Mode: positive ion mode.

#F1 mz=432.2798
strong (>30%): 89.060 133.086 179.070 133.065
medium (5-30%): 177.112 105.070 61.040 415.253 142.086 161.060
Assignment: [M+NH4]+ of C18H38O10, probably Nonaethylene glycol, OCCOCCOCCOCCOCCOCCOCCOCCOCCO. Likely class: Organooxygen compounds. (p = 0.75). Retention 157 s.
Assigned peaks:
  m/z 415.253 C18H39O10+ loss of NH3
  m/z 179.070 C10H11O3+
  m/z 177.112 C8H17O4+
  m/z 161.060 C10H9O2+
  m/z 133.086 C6H13O3+
  m/z 133.065 C9H9O+
  m/z 105.070 C8H9+
  m/z 89.060 C4H9O2+
Possible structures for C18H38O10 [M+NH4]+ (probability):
  75% Nonaethylene glycol, OCCOCCOCCOCCOCCOCCOCCOCCOCCO
  25% something else

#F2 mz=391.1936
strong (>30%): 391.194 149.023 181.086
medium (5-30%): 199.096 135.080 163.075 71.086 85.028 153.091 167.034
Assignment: Tentative composition C16H32NaO9+. This ion alone may not settle the call. (p = 0.52). Retention 161 s.
Assigned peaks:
  m/z 391.194 C16H32NaO9+ precursor
  m/z 199.096 C10H15O4+ loss of C6H17NaO5
  m/z 181.086 C10H13O3+
  m/z 167.034 C8H7O4+
  m/z 163.075 C10H11O2+
  m/z 153.091 C9H13O2+
  m/z 149.023 C8H5O3+
  m/z 135.080 C9H11O+
  m/z 85.028 C4H5O2+
  m/z 71.086 C5H11+

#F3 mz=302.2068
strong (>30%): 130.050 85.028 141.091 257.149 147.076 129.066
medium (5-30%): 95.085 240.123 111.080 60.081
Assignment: Tentative composition C14H28N3O4+. This spectrum alone may not be enough to confirm it. (p = 0.69). Retention 157 s.
Assigned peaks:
  m/z 257.149 C12H21N2O4+ loss of C2H7N
  m/z 147.076 C5H11N2O3+ loss of C9H17NO
  m/z 141.091 C8H13O2+ loss of C6H15N3O2
  m/z 130.050 C5H8NO3+ loss of C9H20N2O
  m/z 129.066 C5H9N2O2+ loss of C9H19NO2
  m/z 111.080 C7H11O+ loss of C7H17N3O3
  m/z 95.085 C7H11+
  m/z 85.028 C4H5O2+
  m/z 60.081 C3H10N+

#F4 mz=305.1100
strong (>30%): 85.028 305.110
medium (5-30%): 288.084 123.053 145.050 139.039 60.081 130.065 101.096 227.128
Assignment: C13H18N2NaO5+; most likely C13H18N2O5 as [M+Na]+. No structure assigned. Likely class: Carboxylic acids and derivatives. (p = 0.76). Retention 156 s.
Assigned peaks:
  m/z 305.110 C13H18N2NaO5+ precursor
  m/z 288.084 C13H15NNaO5+ loss of NH3
  m/z 145.050 C6H9O4+ loss of C7H9N2NaO
  m/z 139.039 C7H7O3+ loss of C6H11N2NaO2
  m/z 130.065 C9H8N+ loss of C4H10NNaO5
  m/z 123.053 C4H8N2NaO+ loss of C9H10O4
  m/z 101.096 C6H13O+
  m/z 85.028 C4H5O2+
  m/z 60.081 C3H10N+

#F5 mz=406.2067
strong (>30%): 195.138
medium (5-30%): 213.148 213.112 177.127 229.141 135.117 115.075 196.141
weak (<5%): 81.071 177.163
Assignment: Tentative composition C18H32NO9+. This ion alone may not settle the call. (p = 0.53). Retention 155 s.
Assigned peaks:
  m/z 213.148 C12H21O3+ loss of C6H11NO6
  m/z 213.112 C11H17O4+ loss of C7H15NO5
  m/z 195.138 C12H19O2+
  m/z 177.163 C13H21+
  m/z 177.127 C12H17O+
  m/z 135.117 C10H15+
  m/z 115.075 C6H11O2+

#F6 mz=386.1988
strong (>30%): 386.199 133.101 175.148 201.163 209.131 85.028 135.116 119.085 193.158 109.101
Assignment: Small ions: 135.116 C10H15+, 133.101 C10H13+, 119.085 C9H11+, 109.101 C8H13+, 85.028 C4H5O2+. Retention 156 s.

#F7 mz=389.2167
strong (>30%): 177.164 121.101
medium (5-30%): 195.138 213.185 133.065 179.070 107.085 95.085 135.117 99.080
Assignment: C19H33O8+; most likely C19H32O8 as [M+H]+. No structure assigned. (p = 0.84). Retention 157 s.
Assigned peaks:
  m/z 213.185 C13H25O2+ loss of C6H8O6
  m/z 195.138 C12H19O2+ loss of C7H14O6
  m/z 179.070 C10H11O3+
  m/z 177.164 C13H21+
  m/z 135.117 C10H15+
  m/z 133.065 C9H9O+
  m/z 121.101 C9H13+
  m/z 107.085 C8H11+
  m/z 99.080 C6H11O+
  m/z 95.085 C7H11+

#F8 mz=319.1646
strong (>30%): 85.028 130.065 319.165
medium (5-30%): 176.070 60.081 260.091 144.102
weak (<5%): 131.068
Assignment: [M+H]+ of C17H22N2O4, probably C[N+](C)(C)CC(CC(=O)[O-])OC(=O)Cc1c[nH]c2ccccc12. (p = 0.72). Retention 158 s.
Assigned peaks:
  m/z 319.165 C17H23N2O4+ precursor
  m/z 260.091 C14H14NO4+ loss of C3H9N
  m/z 176.070 C10H10NO2+ loss of C7H13NO2
  m/z 144.102 C7H14NO2+ loss of C10H9NO2
  m/z 130.065 C9H8N+ indolylmethyl (quinolinium)
  m/z 85.028 C4H5O2+ acylcarnitine marker
  m/z 60.081 C3H10N+ protonated trimethylamine
Possible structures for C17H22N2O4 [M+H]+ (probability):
  72% C[N+](C)(C)CC(CC(=O)[O-])OC(=O)Cc1c[nH]c2ccccc12
  28% something else

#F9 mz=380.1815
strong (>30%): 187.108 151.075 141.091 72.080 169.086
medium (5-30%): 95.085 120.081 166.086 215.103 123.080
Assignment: [M+H]+ of C18H25N3O6; a weak lead is Asp-Val-Phe, CC(C)C(NC(=O)C(N)CC(=O)O)C(=O)NC(Cc1ccccc1)C(=O)O or something close to it. (p = 0.52). Retention 158 s.
Assigned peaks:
  m/z 215.103 C9H15N2O4+ loss of C9H11NO2
  m/z 187.108 C8H15N2O3+ loss of C10H11NO3
  m/z 169.086 C9H13O3+
  m/z 166.086 C9H12NO2+
  m/z 151.075 C9H11O2+
  m/z 141.091 C8H13O2+
  m/z 123.080 C8H11O+
  m/z 120.081 C8H10N+
  m/z 95.085 C7H11+
  m/z 72.080 C4H10N+
Possible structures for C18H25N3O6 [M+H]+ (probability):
  29% Asp-Val-Phe, CC(C)C(NC(=O)C(N)CC(=O)O)C(=O)NC(Cc1ccccc1)C(=O)O
  71% something else

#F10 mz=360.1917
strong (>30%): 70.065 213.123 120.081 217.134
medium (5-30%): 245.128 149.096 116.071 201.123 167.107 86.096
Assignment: [M+H]+ of C19H25N3O4; probably Phe-Pro-Pro, NC(Cc1ccccc1)C(=O)N1CCCC1C(=O)N1CCCC1C(=O)O or a near isomer. (p = 0.75). Retention 159 s.
Assigned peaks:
  m/z 245.128 C14H17N2O2+ loss of C5H9NO2
  m/z 217.134 C13H17N2O+ loss of C6H9NO3
  m/z 213.123 C10H17N2O3+ loss of C9H9NO
  m/z 201.123 C9H17N2O3+ loss of C10H9NO
  m/z 167.107 C10H15O2+ loss of C9H11N3O2
  m/z 149.096 C10H13O+
  m/z 120.081 C8H10N+
  m/z 116.071 C5H10NO2+
  m/z 86.096 C5H12N+
  m/z 70.065 C4H8N+
Possible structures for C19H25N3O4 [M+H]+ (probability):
  75% Phe-Pro-Pro, NC(Cc1ccccc1)C(=O)N1CCCC1C(=O)N1CCCC1C(=O)O
  25% something else

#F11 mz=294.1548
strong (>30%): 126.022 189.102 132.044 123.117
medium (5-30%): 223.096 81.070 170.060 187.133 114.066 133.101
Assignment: Small ions: 114.066 C4H8N3O+, 81.070 C6H9+. Retention 156 s.

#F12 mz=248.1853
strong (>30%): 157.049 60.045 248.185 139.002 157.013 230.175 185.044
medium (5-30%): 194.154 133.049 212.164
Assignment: Tentative composition C12H26NO4+. A better scan would help confirm this. Some main peaks are unassigned, so the spectrum may be mixed. Retention 154 s.

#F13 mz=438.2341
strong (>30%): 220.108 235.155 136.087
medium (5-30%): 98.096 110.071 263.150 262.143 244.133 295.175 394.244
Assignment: Losses from the precursor: CO2 to 394.244, C8H13NO5 to 235.155. Small ions: 136.087 C7H10N3+, 110.071 C5H8N3+, 98.096 C6H12N+. Candidate ion formulas, none certain: C20H32N5O6+ (97% of fragment height). Retention 158 s.

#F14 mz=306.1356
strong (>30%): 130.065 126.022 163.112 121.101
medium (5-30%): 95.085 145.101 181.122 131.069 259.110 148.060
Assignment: Tentative composition C13H24NO5S+. A better scan would help confirm this. (p = 0.57). Retention 162 s.
Assigned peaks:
  m/z 181.122 C11H17O2+ loss of C2H7NO3S
  m/z 163.112 C11H15O+ loss of C2H9NO4S
  m/z 148.060 C5H10NO4+ loss of C8H14OS
  m/z 145.101 C11H13+ loss of C2H11NO5S
  m/z 130.065 C9H8N+ loss of C4H16O5S
  m/z 126.022 C2H8NO3S+ loss of C11H16O2
  m/z 121.101 C9H13+ loss of C4H11NO5S
  m/z 95.085 C7H11+

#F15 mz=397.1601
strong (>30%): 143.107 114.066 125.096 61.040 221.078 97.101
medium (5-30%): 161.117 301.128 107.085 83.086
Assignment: Small ions: 161.117 C8H17O3+, 143.107 C8H15O2+, 125.096 C8H13O+, 114.066 C4H8N3O+, 107.085 C8H11+, 97.101 C7H13+, 83.086 C6H11+. Retention 155 s.

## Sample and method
Species: Homo sapiens
Mass spectrometer: Q Exactive
Clinical group: no diabetes, overweight
Method: C18 RP-UHPLC, positive mode, Q Exactive
Material: urine
Dataset: IIN - Seed Urine Data
Accession: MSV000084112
